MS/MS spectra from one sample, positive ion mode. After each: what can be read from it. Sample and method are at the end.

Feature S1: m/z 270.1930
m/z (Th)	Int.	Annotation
60.056	0.024
98.060	0.044	C5H8NO+
137.046	0.079	C5H5N4O+
138.050	0.035
179.040	0.026
182.165	0.026
183.150	0.183	C10H19N2O+ (C2H5N3O lost)
202.060	0.117
210.160	0.025
211.109	0.038
211.144	0.693	C11H19N2O2+ (CH5N3 lost)
253.166	0.132	C12H21N4O2+ (NH3 lost)
270.193	1.000	C12H24N5O2+ (precursor)
Interpretation: [M+H]+ of C12H23N5O2; a weak lead is cyclo(L-Leu-Arg), CC(C)CC1NC(=O)C(CCCNC(=N)N)NC1=O or something close to it. (p = 0.50). It comes off at 0.7 min.
Candidates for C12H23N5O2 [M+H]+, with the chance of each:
- cyclo(L-Leu-Arg), CC(C)CC1NC(=O)C(CCCNC(=N)N)NC1=O (0.36)
- CCC(C)C1NC(=O)C(CCCNC(=N)N)NC1=O (in silico) (0.08)
- other (0.56)

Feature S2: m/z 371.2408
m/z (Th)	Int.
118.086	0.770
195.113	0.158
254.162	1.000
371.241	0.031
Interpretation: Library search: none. No formula scored well. Fragments with one fitting formula: 118.086 C5H12NO2+. It comes off at 0.7 min.

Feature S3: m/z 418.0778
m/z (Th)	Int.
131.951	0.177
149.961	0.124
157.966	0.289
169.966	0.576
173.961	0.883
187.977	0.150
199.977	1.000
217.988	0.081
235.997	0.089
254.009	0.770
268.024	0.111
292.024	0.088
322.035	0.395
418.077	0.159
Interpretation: Reads as inorganic or metal-containing ion. (p = 0.80). It comes off at 0.7 min.

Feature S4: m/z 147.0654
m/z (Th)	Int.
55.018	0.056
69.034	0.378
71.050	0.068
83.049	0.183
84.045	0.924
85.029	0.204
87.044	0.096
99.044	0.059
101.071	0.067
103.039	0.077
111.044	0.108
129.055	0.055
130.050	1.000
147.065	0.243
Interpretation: Ion formula C6H11O4+; adduct and structure open. Possibly formed in the source. Much of the strong signal is not assigned to this ion. It comes off at 0.7 min.

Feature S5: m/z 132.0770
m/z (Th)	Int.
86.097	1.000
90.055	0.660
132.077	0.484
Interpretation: Ion formula C4H10N3O2+; adduct and structure open. It comes off at 0.7 min.

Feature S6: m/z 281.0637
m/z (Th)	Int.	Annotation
69.034	1.000	C4H5O+
83.049	0.237	C5H7O+
85.029	0.150	C4H5O2+
87.044	0.152	C4H7O2+
99.044	0.260	C5H7O2+
111.044	0.270	C6H7O2+
129.055	0.502	C6H9O3+
147.066	0.672	C6H11O4+
151.977	0.093
165.076	0.492
174.969	0.118
183.087	0.594
245.121	0.079
263.133	0.091
Interpretation: Ion formula probably C11H14NaO7+. This spectrum alone may not be enough to confirm it. (p = 0.68). It comes off at 0.8 min.

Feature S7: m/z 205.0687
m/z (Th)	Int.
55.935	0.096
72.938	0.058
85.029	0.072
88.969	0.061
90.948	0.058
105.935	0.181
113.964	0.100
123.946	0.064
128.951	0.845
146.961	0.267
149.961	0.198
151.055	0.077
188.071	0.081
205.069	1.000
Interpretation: Ion formula C6H14NaO6+; adduct and structure open. This ion alone may not settle the call. Much of the strong signal is not assigned to this ion. It comes off at 0.8 min.

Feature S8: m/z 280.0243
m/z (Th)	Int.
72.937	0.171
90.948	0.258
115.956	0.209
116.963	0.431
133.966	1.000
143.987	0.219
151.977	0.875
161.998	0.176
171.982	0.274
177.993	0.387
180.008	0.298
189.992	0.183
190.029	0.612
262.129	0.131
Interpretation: Reads as inorganic or metal-containing ion. (p = 0.80). It comes off at 0.8 min.

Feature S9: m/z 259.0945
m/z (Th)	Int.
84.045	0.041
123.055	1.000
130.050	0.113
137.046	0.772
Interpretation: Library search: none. Tentative formulas, best first: C11H11N6O2+ 0.11. Fragments with one fitting formula: 137.046 C5H5N4O+, 130.050 C5H8NO3+, 123.055 C6H7N2O+. It comes off at 0.9 min.

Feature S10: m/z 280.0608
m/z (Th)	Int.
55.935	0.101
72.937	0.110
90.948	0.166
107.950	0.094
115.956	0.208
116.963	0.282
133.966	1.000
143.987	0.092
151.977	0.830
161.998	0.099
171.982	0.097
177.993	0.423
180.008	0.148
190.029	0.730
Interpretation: Reads as inorganic or metal-containing ion. (p = 0.80). It comes off at 0.9 min.

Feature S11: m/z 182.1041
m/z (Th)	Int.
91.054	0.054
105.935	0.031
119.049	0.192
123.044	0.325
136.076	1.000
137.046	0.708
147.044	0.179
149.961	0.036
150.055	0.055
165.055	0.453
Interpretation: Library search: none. No formula scored well. Neutral losses: C2H7N to 137.046. Fragments with one fitting formula: 137.046 C5H5N4O+, 136.076 C8H10NO+, 123.044 C7H7O2+. It comes off at 0.9 min.

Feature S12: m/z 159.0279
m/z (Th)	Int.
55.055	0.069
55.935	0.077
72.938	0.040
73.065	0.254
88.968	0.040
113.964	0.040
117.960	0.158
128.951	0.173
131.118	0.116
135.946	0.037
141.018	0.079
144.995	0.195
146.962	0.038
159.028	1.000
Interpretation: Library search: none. No formula scored well. Neutral losses: H2O to 141.018. Fragments with one fitting formula: 55.055 C4H7+. It comes off at 0.9 min.

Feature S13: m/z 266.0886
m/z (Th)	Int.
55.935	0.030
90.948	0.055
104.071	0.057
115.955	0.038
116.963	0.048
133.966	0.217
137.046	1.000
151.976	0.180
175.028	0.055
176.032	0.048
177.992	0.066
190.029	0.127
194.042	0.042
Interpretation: Ion formula probably C9H17N2O5S+. The selected precursor is its M+1 isotope peak. It comes off at 0.9 min.

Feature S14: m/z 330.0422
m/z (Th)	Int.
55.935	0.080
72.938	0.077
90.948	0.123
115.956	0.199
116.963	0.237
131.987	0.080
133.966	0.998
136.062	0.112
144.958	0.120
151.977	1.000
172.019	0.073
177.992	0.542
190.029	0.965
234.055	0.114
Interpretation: Reads as inorganic or metal-containing ion. (p = 0.80). It comes off at 0.9 min.

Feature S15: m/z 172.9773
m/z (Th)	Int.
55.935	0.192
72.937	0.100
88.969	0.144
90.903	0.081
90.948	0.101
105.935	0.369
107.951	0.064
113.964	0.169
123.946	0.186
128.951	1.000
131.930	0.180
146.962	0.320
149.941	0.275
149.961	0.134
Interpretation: Reads as inorganic or metal-containing ion. (p = 0.80). It comes off at 0.9 min.

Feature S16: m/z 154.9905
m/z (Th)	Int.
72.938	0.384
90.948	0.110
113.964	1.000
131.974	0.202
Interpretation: Reads as inorganic or metal-containing ion. (p = 0.80). It comes off at 1.0 min.

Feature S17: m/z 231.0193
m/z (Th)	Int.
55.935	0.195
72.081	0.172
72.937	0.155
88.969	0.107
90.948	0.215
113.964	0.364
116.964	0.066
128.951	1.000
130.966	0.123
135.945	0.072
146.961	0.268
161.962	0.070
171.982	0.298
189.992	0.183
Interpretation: Reads as inorganic or metal-containing ion. (p = 0.80). It comes off at 1.0 min.

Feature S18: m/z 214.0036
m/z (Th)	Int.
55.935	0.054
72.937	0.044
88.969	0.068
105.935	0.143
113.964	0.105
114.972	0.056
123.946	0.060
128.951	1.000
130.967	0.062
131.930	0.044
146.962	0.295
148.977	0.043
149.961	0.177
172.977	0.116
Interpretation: Reads as inorganic or metal-containing ion. (p = 0.80). It comes off at 1.0 min.

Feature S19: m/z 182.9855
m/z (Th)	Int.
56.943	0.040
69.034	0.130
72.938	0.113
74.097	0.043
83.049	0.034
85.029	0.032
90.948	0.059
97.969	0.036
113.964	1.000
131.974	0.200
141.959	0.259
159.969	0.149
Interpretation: Reads as inorganic or metal-containing ion. (p = 0.80). It comes off at 1.1 min.

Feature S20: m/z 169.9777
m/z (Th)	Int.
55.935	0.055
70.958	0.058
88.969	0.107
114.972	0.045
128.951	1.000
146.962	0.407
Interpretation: Reads as inorganic or metal-containing ion. (p = 0.80). It comes off at 1.1 min.

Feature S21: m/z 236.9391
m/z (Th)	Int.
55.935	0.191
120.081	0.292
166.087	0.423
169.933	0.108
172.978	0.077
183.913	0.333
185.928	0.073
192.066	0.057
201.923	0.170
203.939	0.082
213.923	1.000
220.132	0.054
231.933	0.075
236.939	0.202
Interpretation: Reads as inorganic or metal-containing ion. (p = 0.80). It comes off at 1.2 min.

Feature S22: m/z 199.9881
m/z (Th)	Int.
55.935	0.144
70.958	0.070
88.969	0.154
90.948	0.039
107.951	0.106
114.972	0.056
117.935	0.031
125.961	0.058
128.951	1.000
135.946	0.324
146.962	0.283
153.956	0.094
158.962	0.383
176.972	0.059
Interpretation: Reads as inorganic or metal-containing ion. (p = 0.80). It comes off at 1.2 min.

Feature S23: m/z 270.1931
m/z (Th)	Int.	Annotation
98.060	0.054	C5H8NO+
182.166	0.029	C10H20N3+ (C2H4N2O2 lost)
183.149	0.150	C10H19N2O+ (C2H5N3O lost)
211.144	0.659	C11H19N2O2+ (CH5N3 lost)
253.167	0.108	C12H21N4O2+ (NH3 lost)
270.193	1.000	C12H24N5O2+ (precursor)
Interpretation: [M+H]+ of C12H23N5O2; a weak lead is cyclo(L-Leu-Arg), CC(C)CC1NC(=O)C(CCCNC(=N)N)NC1=O or something close to it. (p = 0.51). It comes off at 1.3 min.
Candidates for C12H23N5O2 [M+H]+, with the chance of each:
- cyclo(L-Leu-Arg), CC(C)CC1NC(=O)C(CCCNC(=N)N)NC1=O (0.36)
- CCC(C)C1NC(=O)C(CCCNC(=N)N)NC1=O (in silico) (0.08)
- other (0.56)

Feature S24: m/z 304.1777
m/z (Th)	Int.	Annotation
98.060	0.062	C5H8NO+
120.081	0.038	C8H10N+
145.097	0.037	C6H13N2O2+
173.093	0.039
175.086	0.030
200.107	0.053	C13H14NO+
208.883	0.036
216.151	0.025
217.134	0.214	C13H17N2O+ (C2H5N3O lost)
244.145	0.056	C14H18N3O+ (CH4N2O lost)
245.129	0.834	C14H17N2O2+ (CH5N3 lost)
287.151	0.137	C15H19N4O2+ (NH3 lost)
304.177	1.000	C15H22N5O2+ (precursor)
Interpretation: [M+H]+ of C15H21N5O2; a weak lead is N=C(N)NCCCC1NC(=O)C(Cc2ccccc2)NC1=O or something close to it. (p = 0.55). It comes off at 1.3 min.
Candidates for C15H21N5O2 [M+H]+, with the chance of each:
- N=C(N)NCCCC1NC(=O)C(Cc2ccccc2)NC1=O (0.55)
- other (0.45)

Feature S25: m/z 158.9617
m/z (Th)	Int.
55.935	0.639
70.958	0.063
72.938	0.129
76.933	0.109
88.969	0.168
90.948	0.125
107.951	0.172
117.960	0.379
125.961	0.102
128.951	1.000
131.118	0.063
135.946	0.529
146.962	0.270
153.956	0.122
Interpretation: Reads as inorganic or metal-containing ion. (p = 0.80). It comes off at 1.3 min.

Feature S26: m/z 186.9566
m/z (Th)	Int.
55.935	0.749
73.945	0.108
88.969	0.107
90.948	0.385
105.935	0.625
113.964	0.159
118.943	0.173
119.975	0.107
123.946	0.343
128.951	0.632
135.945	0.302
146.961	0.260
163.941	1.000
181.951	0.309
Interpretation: Reads as inorganic or metal-containing ion. (p = 0.80). It comes off at 1.3 min.

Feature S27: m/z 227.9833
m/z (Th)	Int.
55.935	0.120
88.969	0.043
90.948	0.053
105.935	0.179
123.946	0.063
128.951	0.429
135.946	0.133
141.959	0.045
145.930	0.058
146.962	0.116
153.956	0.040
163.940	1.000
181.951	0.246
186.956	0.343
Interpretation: Reads as inorganic or metal-containing ion. (p = 0.80). It comes off at 1.5 min.

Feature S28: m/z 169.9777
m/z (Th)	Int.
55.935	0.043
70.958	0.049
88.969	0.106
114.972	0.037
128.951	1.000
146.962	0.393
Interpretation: Reads as inorganic or metal-containing ion. (p = 0.80). It comes off at 1.5 min.

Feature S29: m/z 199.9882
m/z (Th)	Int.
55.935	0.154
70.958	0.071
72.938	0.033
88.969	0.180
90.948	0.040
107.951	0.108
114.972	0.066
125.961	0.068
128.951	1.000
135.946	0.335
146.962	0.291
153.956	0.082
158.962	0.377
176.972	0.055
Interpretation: Reads as inorganic or metal-containing ion. (p = 0.80). It comes off at 1.5 min.

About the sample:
Mass spectrometer: Q Exactive
Material: Burger
Extract: methanol-water 1:1
Method: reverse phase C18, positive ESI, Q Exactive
Project: Burger ingredients common human diet
Repository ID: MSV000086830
